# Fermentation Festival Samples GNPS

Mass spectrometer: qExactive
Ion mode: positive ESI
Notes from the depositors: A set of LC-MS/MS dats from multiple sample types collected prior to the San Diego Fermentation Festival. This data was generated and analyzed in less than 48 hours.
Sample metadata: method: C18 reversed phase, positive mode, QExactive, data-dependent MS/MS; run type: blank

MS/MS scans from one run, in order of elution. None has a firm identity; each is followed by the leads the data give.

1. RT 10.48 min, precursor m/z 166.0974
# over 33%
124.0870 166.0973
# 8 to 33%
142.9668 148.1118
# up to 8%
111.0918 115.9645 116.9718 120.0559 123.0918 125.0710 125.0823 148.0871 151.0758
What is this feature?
Fragments with one fitting formula: 125.0710 C6H9N2O+. Formula: undetermined. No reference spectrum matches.

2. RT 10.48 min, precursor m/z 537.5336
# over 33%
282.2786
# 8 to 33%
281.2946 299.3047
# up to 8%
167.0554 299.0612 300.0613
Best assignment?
Formula: undetermined. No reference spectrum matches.

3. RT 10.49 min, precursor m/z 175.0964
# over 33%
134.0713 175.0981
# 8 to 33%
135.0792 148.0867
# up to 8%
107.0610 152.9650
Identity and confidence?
Fragments with one fitting formula: 148.0867 C8H10N3+. Formula: undetermined. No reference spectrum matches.

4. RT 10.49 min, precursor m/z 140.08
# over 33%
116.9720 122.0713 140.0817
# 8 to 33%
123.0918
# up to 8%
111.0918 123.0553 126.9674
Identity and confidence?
Fragments with one fitting formula: 123.0553 C6H7N2O+. Formula: undetermined. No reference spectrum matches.

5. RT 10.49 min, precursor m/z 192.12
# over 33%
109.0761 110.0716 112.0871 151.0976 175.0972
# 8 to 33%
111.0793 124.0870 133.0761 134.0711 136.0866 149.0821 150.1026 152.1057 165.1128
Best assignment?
Formula: undetermined. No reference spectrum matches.

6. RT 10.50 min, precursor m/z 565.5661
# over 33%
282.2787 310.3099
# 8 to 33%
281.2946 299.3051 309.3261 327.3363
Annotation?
Formula: undetermined. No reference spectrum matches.

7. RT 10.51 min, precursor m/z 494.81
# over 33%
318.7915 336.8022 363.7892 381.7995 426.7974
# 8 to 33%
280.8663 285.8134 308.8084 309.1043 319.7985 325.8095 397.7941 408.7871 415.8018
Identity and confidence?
Reads as inorganic or metal-containing ion.

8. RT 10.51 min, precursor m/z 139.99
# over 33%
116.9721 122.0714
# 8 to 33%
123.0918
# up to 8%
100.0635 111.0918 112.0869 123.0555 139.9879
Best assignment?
Formula: undetermined. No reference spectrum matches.
